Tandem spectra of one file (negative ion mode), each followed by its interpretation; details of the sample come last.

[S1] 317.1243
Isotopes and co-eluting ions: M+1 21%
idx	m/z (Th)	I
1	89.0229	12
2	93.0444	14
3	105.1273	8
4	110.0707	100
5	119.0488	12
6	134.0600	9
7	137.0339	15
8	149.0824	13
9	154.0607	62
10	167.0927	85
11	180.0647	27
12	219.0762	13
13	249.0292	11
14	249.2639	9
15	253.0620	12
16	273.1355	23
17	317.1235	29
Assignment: The ion is C15H17N4O4-. Eluted at 3.3 min. Energy setting: 35.

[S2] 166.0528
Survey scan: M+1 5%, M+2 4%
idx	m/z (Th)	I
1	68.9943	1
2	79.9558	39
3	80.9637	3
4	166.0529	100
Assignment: Reads as inorganic or metal-containing ion. A better scan would help confirm this. Confidence 0.78. Eluted at 3.5 min. Energy setting: 35.

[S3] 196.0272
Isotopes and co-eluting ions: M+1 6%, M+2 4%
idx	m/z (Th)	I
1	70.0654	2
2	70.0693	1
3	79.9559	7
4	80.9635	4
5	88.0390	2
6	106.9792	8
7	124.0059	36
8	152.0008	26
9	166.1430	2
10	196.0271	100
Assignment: Ion C5H10NO5S-, likely [M-H]- of C5H11NO5S; structure open. Eluted at 3.3 min. Energy setting: 35.

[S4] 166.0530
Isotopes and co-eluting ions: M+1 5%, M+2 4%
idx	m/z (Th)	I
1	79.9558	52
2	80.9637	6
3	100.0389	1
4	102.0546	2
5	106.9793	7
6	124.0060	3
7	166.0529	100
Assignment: Reads as inorganic or metal-containing ion. A better scan would help confirm this. Confidence 0.78. Eluted at 3.1 min. Energy setting: 35.

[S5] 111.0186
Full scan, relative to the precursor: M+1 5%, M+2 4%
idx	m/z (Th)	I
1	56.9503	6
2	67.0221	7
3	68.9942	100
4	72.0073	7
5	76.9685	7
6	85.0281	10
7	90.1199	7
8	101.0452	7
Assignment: Reads as inorganic or metal-containing ion. A better scan would help confirm this. Confidence 0.72. Eluted at 3.0 min. Energy setting: 35.

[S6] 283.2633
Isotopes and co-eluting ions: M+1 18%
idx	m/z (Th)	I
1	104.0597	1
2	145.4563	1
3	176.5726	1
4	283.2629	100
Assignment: Best ion formula, uncertain: C18H35O2-. A better scan would help confirm this. Eluted at 3.2 min. Energy setting: 35.

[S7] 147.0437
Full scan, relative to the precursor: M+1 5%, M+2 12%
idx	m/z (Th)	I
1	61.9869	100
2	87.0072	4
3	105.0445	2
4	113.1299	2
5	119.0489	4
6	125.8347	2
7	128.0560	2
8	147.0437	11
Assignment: The ion is C9H7O2-. A better scan would help confirm this. Some main peaks are unassigned, so the spectrum may be mixed. Eluted at 3.8 min. Energy setting: 35.

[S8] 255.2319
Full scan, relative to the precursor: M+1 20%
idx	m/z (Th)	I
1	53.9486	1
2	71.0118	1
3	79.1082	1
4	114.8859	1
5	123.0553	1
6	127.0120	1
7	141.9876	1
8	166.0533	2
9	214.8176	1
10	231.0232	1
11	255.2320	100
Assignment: Best ion formula, uncertain: C16H31O2-. Eluted at 3.7 min. Energy setting: 35.

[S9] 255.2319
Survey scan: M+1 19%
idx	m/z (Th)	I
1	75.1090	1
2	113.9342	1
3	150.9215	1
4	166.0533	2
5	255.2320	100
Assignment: Best ion formula, uncertain: C16H31O2-. Eluted at 3.3 min. Energy setting: 35.

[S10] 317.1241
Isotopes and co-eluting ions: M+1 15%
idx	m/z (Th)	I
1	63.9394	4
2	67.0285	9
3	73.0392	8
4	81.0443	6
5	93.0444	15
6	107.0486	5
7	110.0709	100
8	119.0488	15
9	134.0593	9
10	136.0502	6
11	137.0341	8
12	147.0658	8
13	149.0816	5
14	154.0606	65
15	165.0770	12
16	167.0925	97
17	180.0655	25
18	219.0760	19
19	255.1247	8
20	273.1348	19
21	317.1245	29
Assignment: The ion is C15H17N4O4-. Eluted at 3.7 min. Energy setting: 35.

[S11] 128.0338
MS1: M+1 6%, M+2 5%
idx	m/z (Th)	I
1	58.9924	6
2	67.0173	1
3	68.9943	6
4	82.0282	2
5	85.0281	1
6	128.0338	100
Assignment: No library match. No confident formula. Neutral losses: HNCO to 85.0281, CH2O2 to 82.0282. Eluted at 3.8 min. Energy setting: 35.

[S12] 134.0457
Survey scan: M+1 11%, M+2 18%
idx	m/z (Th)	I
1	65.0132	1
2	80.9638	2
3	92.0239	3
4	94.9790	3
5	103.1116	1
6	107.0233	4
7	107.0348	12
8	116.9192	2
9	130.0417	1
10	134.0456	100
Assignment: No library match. Tentative formulas, best first: C4H8NO4- (35% of fragment height). Neutral losses: HCN to 107.0348. By mass alone: 107.0348 C3H7O4-. Eluted at 3.6 min. Energy setting: 35.

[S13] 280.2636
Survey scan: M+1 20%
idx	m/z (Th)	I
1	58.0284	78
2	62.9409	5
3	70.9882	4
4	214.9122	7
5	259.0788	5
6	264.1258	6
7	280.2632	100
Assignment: Best ion formula, uncertain: C18H34NO-. Eluted at 3.1 min. Energy setting: 35.

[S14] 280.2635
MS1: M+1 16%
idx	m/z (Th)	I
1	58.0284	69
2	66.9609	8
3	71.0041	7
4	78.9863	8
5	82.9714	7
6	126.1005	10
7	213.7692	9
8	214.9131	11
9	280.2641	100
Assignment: Best ion formula, uncertain: C18H34NO-. Eluted at 3.5 min. Energy setting: 35.

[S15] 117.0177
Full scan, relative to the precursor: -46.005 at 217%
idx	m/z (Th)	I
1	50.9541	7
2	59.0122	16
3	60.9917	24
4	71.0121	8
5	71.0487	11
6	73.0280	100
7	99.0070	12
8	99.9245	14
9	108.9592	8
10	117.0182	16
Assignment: Reads as inorganic or metal-containing ion. A better scan would help confirm this. Confidence 0.78. Eluted at 3.4 min. Energy setting: 35.

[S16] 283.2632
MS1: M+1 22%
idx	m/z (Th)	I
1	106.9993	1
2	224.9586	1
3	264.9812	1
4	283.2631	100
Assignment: The ion is C18H35O2-. Eluted at 3.6 min. Energy setting: 35.

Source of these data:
Species: Mus musculus
Acquired on: Thermo Q Exactive Orbitrap
Material: placenta
Genotype: Akita (diabetic dam)
Method: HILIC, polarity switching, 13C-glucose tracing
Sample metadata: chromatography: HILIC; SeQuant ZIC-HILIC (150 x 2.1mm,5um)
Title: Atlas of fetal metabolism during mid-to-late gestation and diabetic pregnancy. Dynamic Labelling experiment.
